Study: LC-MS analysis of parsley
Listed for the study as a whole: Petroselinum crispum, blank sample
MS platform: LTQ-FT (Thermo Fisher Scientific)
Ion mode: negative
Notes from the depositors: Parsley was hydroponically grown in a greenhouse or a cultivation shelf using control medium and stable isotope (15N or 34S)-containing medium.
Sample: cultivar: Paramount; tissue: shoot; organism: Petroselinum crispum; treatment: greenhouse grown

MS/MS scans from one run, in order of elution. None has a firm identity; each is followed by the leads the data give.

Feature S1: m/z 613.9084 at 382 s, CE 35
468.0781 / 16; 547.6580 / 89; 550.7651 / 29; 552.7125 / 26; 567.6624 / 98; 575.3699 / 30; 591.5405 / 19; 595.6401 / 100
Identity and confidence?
Reads as inorganic or metal-containing ion. The spectrum may be mixed.

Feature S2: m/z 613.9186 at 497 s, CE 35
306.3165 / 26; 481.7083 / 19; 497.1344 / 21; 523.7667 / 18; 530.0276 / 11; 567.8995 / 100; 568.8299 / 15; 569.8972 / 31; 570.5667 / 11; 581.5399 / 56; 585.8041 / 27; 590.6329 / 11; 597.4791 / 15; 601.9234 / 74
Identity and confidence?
Reads as inorganic or metal-containing ion. The spectrum may be mixed.

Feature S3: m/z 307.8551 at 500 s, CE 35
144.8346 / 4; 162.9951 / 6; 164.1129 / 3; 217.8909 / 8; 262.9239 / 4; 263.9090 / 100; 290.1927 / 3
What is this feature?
Reads as inorganic or metal-containing ion.
